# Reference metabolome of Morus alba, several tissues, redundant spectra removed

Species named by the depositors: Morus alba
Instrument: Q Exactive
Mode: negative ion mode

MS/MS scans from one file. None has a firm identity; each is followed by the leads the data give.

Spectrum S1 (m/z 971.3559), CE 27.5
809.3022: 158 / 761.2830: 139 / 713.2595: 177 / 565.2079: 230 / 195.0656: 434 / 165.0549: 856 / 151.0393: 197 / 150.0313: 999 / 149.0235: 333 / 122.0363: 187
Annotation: Low-mass fragments fit 150.0313 C6H4N3O2-, 122.0363 C5H4N3O-. Formula: undetermined. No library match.

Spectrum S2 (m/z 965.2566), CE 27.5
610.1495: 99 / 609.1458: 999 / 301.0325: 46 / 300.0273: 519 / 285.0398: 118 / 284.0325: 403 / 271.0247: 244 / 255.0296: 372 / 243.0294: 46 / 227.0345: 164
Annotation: Best ion formula, uncertain: C43H49O25-. (p = 0.73).
Peaks: m/z 227.0345 C13H7O4-; m/z 243.0294 C13H7O5-; m/z 284.0325 C15H8O6-•; m/z 300.0273 C15H8O7-•; m/z 609.1458 C27H29O16-

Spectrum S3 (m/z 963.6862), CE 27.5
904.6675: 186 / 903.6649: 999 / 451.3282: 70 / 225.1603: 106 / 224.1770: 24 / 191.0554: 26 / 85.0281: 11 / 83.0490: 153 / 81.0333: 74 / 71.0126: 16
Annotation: Tentatively O=C1CCCCC(=O)NCCCCCCNC(=O)CCCCC(=O)NCCCCCCNC(=O)CCCCC(=O)NCCCCCCNC(=O)CCCCC(=O)NCCCCCCN1 (C48H88N8O8, [M+CH3COO]-). (p = 0.68).
Candidates for C48H88N8O8 [M+CH3COO]-, with the chance of each: O=C1CCCCC(=O)NCCCCCCNC(=O)CCCCC(=O)NCCCCCCNC(=O)CCCCC(=O)NCCCCCCNC(=O)CCCCC(=O)NCCCCCCN1 (0.68); not listed (0.32)
Peaks: m/z 225.1603 C12H21N2O2-; m/z 451.3282 C23H47O8-; m/z 903.6649 C48H87N8O8- (C2H4O2 lost)

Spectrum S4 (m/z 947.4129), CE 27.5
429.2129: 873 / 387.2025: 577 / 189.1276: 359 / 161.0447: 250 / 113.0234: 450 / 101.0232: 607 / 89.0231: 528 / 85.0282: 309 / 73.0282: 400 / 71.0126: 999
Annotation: Best ion formula, uncertain: C44H67O22-. This spectrum alone may not be enough to confirm it.

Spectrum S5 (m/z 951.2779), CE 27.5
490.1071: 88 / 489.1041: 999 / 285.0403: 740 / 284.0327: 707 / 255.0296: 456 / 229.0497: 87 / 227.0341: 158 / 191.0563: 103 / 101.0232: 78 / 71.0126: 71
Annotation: Best ion formula, uncertain: C43H51O24-. Class: Flavonoids. (p = 0.83).
Peaks: m/z 191.0563 C7H11O6-; m/z 284.0327 C15H8O6-•; m/z 285.0403 C15H9O6-; m/z 489.1041 C23H21O12-

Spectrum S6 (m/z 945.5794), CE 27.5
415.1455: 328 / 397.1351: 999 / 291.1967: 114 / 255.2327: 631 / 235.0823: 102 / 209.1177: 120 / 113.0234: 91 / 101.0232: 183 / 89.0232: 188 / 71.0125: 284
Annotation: Best ion formula, uncertain: C49H85O17-. (p = 0.57).
Peaks: m/z 209.1177 C12H17O3-; m/z 235.0823 C9H15O7-; m/z 255.2327 C16H31O2-; m/z 291.1967 C18H27O3-; m/z 397.1351 C15H25O12-; m/z 415.1455 C15H27O13-

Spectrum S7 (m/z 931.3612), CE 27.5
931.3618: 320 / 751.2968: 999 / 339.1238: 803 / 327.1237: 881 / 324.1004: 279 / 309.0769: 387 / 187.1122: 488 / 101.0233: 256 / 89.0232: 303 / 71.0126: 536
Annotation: Ion C46H59O20-, likely [M-H]- of C46H60O20; structure open. (p = 0.85).
Peaks: m/z 187.1122 C13H15O-; m/z 309.0769 C18H13O5-; m/z 324.1004 C19H16O5-•; m/z 327.1237 C19H19O5-; m/z 339.1238 C20H19O5-; m/z 751.2968 C40H47O14-; m/z 931.3618 C46H59O20- (precursor)

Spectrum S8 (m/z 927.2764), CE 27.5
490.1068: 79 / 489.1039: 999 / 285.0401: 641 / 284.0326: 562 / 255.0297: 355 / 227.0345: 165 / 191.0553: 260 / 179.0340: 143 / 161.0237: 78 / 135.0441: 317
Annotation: Ion C41H51O24-, likely [M-H]- of C41H52O24; structure open. Class: Flavonoids. (p = 0.81).
Peaks: m/z 161.0237 C9H5O3-; m/z 227.0345 C13H7O4-; m/z 284.0326 C15H8O6-•; m/z 285.0401 C15H9O6-; m/z 489.1039 C23H21O12-

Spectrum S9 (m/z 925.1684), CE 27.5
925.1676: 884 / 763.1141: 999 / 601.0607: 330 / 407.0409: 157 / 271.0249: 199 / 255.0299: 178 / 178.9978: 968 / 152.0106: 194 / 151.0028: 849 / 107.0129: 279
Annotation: Ion C42H37O24-, likely [M-H]- of C42H38O24; structure open.

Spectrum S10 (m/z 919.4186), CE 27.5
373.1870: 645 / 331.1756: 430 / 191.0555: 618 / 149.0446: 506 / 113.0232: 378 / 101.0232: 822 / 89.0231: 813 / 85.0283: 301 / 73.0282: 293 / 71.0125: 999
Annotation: Composition C43H67O21-; not identified further.

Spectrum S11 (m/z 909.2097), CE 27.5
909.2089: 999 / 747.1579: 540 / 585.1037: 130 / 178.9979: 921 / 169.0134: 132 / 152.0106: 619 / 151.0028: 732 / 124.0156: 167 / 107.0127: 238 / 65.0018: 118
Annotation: Precursor loses C6H10O5 to 747.1579, C12H20O10 to 585.1037. Formula: undetermined. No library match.

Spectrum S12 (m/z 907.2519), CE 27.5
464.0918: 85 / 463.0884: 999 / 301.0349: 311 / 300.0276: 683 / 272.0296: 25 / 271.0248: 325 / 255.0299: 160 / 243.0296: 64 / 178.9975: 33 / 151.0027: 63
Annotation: Ion C41H47O23-, likely [M-H]- of C41H48O23; structure open. Class: Flavonoids. (p = 0.79).
Peaks: m/z 243.0296 C13H7O5-; m/z 300.0276 C15H8O7-•; m/z 301.0349 C15H9O7-; m/z 463.0884 C21H19O12-

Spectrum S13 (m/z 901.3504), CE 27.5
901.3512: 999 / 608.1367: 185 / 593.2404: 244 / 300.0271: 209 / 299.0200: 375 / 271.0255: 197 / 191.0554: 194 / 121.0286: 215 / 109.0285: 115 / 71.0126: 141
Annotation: Formula: undetermined. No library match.

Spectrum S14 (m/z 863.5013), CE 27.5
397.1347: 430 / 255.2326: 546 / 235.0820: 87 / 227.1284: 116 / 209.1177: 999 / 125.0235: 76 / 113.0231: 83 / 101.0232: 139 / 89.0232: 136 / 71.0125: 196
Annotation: Best ion formula, uncertain: C43H75O17-. (p = 0.62).
Peaks: m/z 209.1177 C12H17O3-; m/z 227.1284 C12H19O4-; m/z 235.0820 C9H15O7-; m/z 255.2326 C16H31O2-; m/z 397.1347 C15H25O12-

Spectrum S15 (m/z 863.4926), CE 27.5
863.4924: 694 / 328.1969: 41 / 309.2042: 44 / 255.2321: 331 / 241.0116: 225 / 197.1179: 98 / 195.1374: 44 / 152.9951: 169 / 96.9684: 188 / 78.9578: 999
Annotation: Best ion formula, uncertain: C43H76O15P-.

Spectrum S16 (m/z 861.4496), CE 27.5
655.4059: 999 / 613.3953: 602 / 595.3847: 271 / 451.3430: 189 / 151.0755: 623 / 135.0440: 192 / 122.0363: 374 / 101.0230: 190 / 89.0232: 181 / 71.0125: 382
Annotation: Low-mass fragments fit 122.0363 C5H4N3O-. Formula: undetermined. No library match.

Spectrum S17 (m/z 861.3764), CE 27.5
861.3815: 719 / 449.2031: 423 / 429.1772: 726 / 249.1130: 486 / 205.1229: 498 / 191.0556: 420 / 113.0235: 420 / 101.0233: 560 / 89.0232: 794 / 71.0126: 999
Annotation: Formula: undetermined. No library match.

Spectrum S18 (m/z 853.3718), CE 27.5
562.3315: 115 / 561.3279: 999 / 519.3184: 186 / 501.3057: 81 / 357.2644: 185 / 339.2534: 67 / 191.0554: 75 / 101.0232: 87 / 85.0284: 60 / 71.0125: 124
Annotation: Best ion formula, uncertain: C38H61O21-. (p = 0.51).
Peaks: m/z 191.0554 C7H11O6-; m/z 357.2644 C20H37O5-; m/z 519.3184 C26H47O10-; m/z 561.3279 C28H49O11-

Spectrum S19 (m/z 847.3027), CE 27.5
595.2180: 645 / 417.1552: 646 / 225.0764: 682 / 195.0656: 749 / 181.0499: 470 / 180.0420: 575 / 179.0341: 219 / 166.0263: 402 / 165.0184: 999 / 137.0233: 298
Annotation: Low-mass fragments fit 166.0263 C6H4N3O3-. Formula: undetermined. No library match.

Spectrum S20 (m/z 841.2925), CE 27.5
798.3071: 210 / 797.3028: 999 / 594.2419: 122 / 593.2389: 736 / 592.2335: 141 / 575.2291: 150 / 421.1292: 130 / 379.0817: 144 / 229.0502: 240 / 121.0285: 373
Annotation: Best ion formula, uncertain: C42H49O18-. (p = 0.63).
Peaks: m/z 229.0502 C13H9O4-; m/z 379.0817 C21H15O7-; m/z 421.1292 C24H21O7-; m/z 575.2291 C33H35O9-; m/z 592.2335 C33H36O10-•; m/z 593.2389 C33H37O10-; m/z 797.3028 C41H49O16- (CO2 lost)

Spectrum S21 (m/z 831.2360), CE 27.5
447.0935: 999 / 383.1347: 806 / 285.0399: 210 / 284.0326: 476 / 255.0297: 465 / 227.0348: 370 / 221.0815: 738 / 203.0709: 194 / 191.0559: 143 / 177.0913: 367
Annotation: Best ion formula, uncertain: C39H43O20-. (p = 0.67).
Peaks: m/z 191.0559 C7H11O6-; m/z 203.0709 C12H11O3-; m/z 221.0815 C12H13O4-; m/z 227.0348 C13H7O4-; m/z 284.0326 C15H8O6-•; m/z 285.0399 C15H9O6-; m/z 383.1347 C18H23O9-; m/z 447.0935 C21H19O11-

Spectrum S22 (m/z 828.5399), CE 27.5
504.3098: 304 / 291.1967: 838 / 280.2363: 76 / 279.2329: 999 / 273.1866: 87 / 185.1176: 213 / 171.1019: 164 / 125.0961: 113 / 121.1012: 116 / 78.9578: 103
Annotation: Best ion formula, uncertain: C44H79NO11P-. (p = 0.76).
Peaks: m/z 171.1019 C9H15O3-; m/z 273.1866 C18H25O2-; m/z 279.2329 C18H31O2-; m/z 291.1967 C18H27O3-; m/z 504.3098 C25H47NO7P-

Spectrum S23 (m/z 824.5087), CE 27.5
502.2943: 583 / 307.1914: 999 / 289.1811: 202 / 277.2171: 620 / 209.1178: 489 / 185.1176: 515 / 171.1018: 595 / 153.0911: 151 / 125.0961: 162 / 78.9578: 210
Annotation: Ion C44H75NO11P-, likely [M-H]- of C44H76NO11P; structure open. Class: Glycerophospholipids. (p = 0.77).
Candidates for C44H76NO11P [M-H]-, with the chance of each: CCC=CCC=CCC=CCCCCCCCC(=O)OCC(COP(=O)([O-])OCC[N+](C)(C)C)OC(=O)CC=CCC1C(O)CC(O)C1C=CC(O)CCCCC (0.10); CCC=CCC=CCC=CCCCCCCCC(=O)OC(COC(=O)CC=CCC1C(O)CC(O)C1C=CC(O)CCCCC)COP(=O)([O-])OCC[N+](C)(C)C (0.04); not listed (0.86)
Peaks: m/z 209.1178 C12H17O3-; m/z 277.2171 C18H29O2-; m/z 289.1811 C18H25O3-; m/z 307.1914 C18H27O4-; m/z 502.2943 C25H45NO7P-

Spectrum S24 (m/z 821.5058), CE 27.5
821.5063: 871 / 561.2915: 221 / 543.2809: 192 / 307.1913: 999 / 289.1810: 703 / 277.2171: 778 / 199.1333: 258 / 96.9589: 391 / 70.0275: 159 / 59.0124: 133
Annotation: Best ion formula, uncertain: C45H73O13-. (p = 0.57).
Peaks: m/z 277.2171 C18H29O2-; m/z 289.1810 C18H25O3-; m/z 307.1913 C18H27O4-; m/z 543.2809 C27H43O11-; m/z 561.2915 C27H45O12-; m/z 821.5063 C45H73O13- (precursor)

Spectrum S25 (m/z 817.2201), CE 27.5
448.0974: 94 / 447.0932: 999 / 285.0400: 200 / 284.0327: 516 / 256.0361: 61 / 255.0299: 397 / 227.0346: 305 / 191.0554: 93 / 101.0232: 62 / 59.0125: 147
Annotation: Ion C38H41O20-, likely [M-H]- of C38H42O20; structure open. (p = 0.76).
Peaks: m/z 227.0346 C13H7O4-; m/z 284.0327 C15H8O6-•; m/z 285.0400 C15H9O6-; m/z 447.0932 C21H19O11-

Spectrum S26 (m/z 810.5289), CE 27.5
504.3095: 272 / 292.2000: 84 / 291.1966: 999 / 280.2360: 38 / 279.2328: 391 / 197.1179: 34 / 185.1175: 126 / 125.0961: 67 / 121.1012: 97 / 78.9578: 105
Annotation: Best ion formula, uncertain: C44H77NO10P-. (p = 0.65).
Peaks: m/z 279.2328 C18H31O2-; m/z 291.1966 C18H27O3-; m/z 504.3095 C25H47NO7P-

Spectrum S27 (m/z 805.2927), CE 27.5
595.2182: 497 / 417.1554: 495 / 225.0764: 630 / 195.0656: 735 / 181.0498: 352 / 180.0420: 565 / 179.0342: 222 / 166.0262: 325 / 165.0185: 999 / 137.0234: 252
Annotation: Low-mass fragments fit 166.0262 C6H4N3O3-. Formula: undetermined. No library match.

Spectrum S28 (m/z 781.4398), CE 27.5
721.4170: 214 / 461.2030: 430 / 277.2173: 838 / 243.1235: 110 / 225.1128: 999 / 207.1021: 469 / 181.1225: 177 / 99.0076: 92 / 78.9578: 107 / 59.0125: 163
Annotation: Best ion formula, uncertain: C41H65O14-. (p = 0.58).
Peaks: m/z 207.1021 C12H15O3-; m/z 225.1128 C12H17O4-; m/z 243.1235 C12H19O5-; m/z 277.2173 C18H29O2-; m/z 461.2030 C21H33O11-; m/z 721.4170 C39H61O12- (C2H4O2 lost)

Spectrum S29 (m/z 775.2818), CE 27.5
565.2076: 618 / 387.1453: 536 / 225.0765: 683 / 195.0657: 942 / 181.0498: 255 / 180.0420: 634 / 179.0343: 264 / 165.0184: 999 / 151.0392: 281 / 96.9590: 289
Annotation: Formula: undetermined. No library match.

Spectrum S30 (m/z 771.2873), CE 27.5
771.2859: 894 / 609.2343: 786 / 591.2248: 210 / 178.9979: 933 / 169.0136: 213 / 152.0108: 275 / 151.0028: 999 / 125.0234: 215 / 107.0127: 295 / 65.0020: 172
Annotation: Precursor loses C6H10O5 to 609.2343, C6H12O6 to 591.2248. Formula: undetermined. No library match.
